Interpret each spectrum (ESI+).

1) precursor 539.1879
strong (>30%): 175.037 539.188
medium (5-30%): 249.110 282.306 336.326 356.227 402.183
Ion C27H32NaO10+, likely [M+Na]+ of C27H32O10; structure open. Another ion of the same compound would help confirm this. Retention time: 1.9 min.
Peak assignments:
- 175.037: C8H8NaO3+
- 249.110: C12H18NaO4+
- 539.188: C27H32NaO10+ (precursor)

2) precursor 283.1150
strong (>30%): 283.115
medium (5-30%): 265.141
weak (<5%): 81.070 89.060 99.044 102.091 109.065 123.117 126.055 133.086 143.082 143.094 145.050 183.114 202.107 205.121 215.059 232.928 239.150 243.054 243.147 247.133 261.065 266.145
Ion formula probably C12H20NaO6+. Another ion of the same compound would help confirm this. Retention time: 1.8 min.

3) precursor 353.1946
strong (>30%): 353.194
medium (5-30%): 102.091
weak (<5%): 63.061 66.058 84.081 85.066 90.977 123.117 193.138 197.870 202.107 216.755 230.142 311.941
Small ions: 123.117 C9H15+, 85.066 C5H9O+, 84.081 C5H10N+. Retention time: 2.0 min.

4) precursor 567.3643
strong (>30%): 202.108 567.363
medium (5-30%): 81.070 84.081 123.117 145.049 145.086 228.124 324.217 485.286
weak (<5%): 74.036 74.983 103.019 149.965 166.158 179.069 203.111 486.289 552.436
Ion C30H51N2O8+, likely [M+H]+ of C30H50N2O8; structure open. Retention time: 1.9 min.
Peak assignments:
- 81.070: C6H9+
- 84.081: C5H10N+
- 123.117: C9H15+
- 145.049: C6H9O4+
- 145.086: C7H13O3+
- 166.158: C11H20N+
- 202.108: C9H16NO4+
- 228.124: C11H18NO4+
- 324.217: C18H30NO4+
- 485.286: C24H41N2O8+
- 567.363: C30H51N2O8+ (precursor)

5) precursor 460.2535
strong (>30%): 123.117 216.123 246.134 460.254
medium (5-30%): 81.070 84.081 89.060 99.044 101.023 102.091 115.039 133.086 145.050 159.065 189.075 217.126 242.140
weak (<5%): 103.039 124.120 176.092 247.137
Ion formula probably C22H38NO9+. Retention time: 2.0 min.
Peak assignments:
- 81.070: C6H9+
- 84.081: C5H10N+
- 89.060: C4H9O2+
- 99.044: C5H7O2+
- 101.023: C4H5O3+
- 102.091: C5H12NO+
- 115.039: C5H7O3+
- 123.117: C9H15+
- 133.086: C6H13O3+
- 145.050: C6H9O4+
- 159.065: C7H11O4+
- 189.075: C8H13O5+
- 216.123: C10H18NO4+
- 242.140: C12H20NO4+
- 246.134: C11H20NO5+
- 460.254: C22H38NO9+ (precursor)

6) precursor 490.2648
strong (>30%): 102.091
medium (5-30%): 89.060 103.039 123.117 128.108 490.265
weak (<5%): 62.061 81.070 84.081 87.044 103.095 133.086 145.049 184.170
Ion formula probably C23H40NO10+. A better scan would help confirm this. Retention time: 1.9 min.
Peak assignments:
- 89.060: C4H9O2+
- 102.091: C5H12NO+
- 103.039: C4H7O3+
- 123.117: C9H15+
- 128.108: C7H14NO+
- 184.170: C11H22NO+
- 490.265: C23H40NO10+ (precursor)

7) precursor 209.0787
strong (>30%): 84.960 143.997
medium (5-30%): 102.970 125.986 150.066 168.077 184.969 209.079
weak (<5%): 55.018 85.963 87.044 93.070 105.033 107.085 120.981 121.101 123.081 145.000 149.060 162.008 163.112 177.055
Composition C9H14NaO4+; not identified further. Another ion of the same compound would help confirm this. Some main peaks are unassigned, so the spectrum may be mixed. Retention time: 1.9 min.

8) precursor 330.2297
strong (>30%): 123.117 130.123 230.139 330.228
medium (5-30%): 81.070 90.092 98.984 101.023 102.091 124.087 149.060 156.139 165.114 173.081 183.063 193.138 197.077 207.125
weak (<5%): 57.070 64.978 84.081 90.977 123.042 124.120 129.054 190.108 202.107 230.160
Small ions: 123.117 C9H15+, 101.023 C4H5O3+, 90.092 C4H12NO+, 81.070 C6H9+. Retention time: 1.8 min.

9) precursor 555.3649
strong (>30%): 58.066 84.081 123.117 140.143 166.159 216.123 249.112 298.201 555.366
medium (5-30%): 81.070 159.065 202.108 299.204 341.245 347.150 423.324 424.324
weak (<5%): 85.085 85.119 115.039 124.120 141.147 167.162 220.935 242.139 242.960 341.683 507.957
Ion C29H51N2O8+, likely [M+H]+ of C29H50N2O8; structure open. Retention time: 1.9 min.
Peak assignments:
- 58.066: C3H8N+
- 81.070: C6H9+
- 84.081: C5H10N+
- 123.117: C9H15+
- 140.143: C9H18N+
- 159.065: C7H11O4+
- 166.159: C11H20N+
- 202.108: C9H16NO4+
- 216.123: C10H18NO4+
- 249.112: C14H17O4+
- 298.201: C16H28NO4+
- 341.245: C18H33N2O4+
- 423.324: C24H43N2O4+
- 424.324: C28H42NO2+
- 555.366: C29H51N2O8+ (precursor)

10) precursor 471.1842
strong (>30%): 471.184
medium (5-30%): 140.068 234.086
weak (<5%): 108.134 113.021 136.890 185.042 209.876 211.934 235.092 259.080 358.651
Ion C20H32NaO11+, likely [M+Na]+ of C20H32O11; structure open. A better scan would help confirm this. Retention time: 1.8 min.
Peak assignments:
- 113.021: C3H6NaO3+
- 185.042: C6H10NaO5+
- 234.086: C11H15NaO4+•
- 471.184: C20H32NaO11+ (precursor)
Ranked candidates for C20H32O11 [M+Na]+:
- COc1cc(OC(CO)COC2OC(CO)C(O)C(O)C2O)c(OC)cc1CCCO, p=0.13
- COc1cc(CCCO)cc(OC)c1OC(CO)COC1OC(CO)C(O)C(O)C1O (in silico), p=0.11
- other, p=0.76

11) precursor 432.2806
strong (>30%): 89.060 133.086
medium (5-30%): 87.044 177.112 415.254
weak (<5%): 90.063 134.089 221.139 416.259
[M+NH4]+ of C18H38O10, probably Nonaethylene glycol, OCCOCCOCCOCCOCCOCCOCCOCCOCCO. Class: Organooxygen compounds. Retention time: 1.9 min.
Peak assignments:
- 87.044: C4H7O2+
- 89.060: C4H9O2+
- 133.086: C6H13O3+
- 177.112: C8H17O4+
- 415.254: C18H39O10+
Ranked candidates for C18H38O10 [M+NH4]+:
- Nonaethylene glycol, OCCOCCOCCOCCOCCOCCOCCOCCOCCO, p=0.88
- other, p=0.12

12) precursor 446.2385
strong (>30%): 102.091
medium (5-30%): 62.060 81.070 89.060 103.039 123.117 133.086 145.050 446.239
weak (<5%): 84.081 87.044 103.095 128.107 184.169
Formula candidates: C21H36NO9+, score 0.67. Under C21H36NO9+: assigned ions: 145.050 C6H9O4+, 133.086 C6H13O3+, 123.117 C9H15+, 103.039 C4H7O3+, 89.060 C4H9O2+, 81.070 C6H9+. Retention time: 1.9 min.

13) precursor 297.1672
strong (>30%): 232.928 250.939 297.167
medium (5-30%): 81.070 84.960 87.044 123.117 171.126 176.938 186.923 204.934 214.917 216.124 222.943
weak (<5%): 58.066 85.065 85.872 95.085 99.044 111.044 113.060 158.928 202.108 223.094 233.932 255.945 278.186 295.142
Reads as inorganic or metal-containing ion. Retention time: 1.9 min.

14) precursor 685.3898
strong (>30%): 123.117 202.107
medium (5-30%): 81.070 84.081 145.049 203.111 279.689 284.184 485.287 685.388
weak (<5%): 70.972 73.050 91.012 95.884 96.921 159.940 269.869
Ion formula probably C34H57N2O12+. Retention time: 1.8 min.
Peak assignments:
- 81.070: C6H9+
- 84.081: C5H10N+
- 123.117: C9H15+
- 145.049: C6H9O4+
- 202.107: C9H16NO4+
- 284.184: C15H26NO4+
- 485.287: C24H41N2O8+
- 685.388: C34H57N2O12+ (precursor)
Ranked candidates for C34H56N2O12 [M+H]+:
- CC1(C)CC(OC(=O)CCC(=O)OC2CC(C)(C)N(CCOC(=O)CCC(=O)O)C(C)(C)C2)CC(C)(C)N1CCOC(=O)CCC(=O)O (in silico), p=0.19
- other, p=0.81

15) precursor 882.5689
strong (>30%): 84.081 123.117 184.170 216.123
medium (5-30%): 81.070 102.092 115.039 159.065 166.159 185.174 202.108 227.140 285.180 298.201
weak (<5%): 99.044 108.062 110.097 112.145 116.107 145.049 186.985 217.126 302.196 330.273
Small ions: 166.159 C11H20N+, 123.117 C9H15+, 115.039 C5H7O3+, 102.092 C5H12NO+, 84.081 C5H10N+, 81.070 C6H9+. Retention time: 1.9 min.

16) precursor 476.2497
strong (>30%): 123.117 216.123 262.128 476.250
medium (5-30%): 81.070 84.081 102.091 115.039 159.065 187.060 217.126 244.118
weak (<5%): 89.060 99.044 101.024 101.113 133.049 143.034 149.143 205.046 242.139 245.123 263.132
Small ions: 123.117 C9H15+, 115.039 C5H7O3+, 84.081 C5H10N+, 81.070 C6H9+. Retention time: 1.9 min.

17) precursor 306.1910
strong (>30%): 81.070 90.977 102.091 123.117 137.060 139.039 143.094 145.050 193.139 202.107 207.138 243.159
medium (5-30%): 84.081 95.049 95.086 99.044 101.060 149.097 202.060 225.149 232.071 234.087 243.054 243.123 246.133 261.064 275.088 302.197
Ion formula probably C14H28NO6+. Retention time: 1.9 min.
Peak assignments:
- 81.070: C6H9+
- 95.049: C6H7O+
- 95.086: C7H11+
- 99.044: C5H7O2+
- 101.060: C5H9O2+
- 123.117: C9H15+
- 137.060: C8H9O2+
- 139.039: C7H7O3+
- 145.050: C6H9O4+
- 149.097: C10H13O+
- 202.107: C9H16NO4+
- 207.138: C13H19O2+
- 225.149: C13H21O3+
- 243.123: C12H19O5+
- 243.159: C13H23O4+
- 246.133: C11H20NO5+

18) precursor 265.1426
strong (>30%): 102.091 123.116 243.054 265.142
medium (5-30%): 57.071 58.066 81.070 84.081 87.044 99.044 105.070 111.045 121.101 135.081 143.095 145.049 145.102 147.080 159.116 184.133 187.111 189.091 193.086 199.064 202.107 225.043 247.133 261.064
Precursor loses H2O to 247.133. Small ions: 159.116 C12H15+, 145.102 C11H13+, 135.081 C9H11O+, 123.116 C9H15+, 121.101 C9H13+, 111.045 C6H7O2+, 105.070 C8H9+, 87.044 C4H7O2+, 84.081 C5H10N+, 81.070 C6H9+, 58.066 C3H8N+, 57.071 C4H9+. Retention time: 1.9 min.

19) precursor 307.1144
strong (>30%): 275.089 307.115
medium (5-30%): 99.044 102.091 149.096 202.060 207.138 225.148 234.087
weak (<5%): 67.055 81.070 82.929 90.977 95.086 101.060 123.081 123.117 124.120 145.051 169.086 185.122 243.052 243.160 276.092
Precursor loses CH4O to 275.089. Small ions: 149.096 C10H13O+, 123.117 C9H15+, 123.081 C8H11O+, 95.086 C7H11+, 81.070 C6H9+, 67.055 C5H7+. Retention time: 1.9 min.

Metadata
Instrument: Q Exactive
Run type: blank
Method: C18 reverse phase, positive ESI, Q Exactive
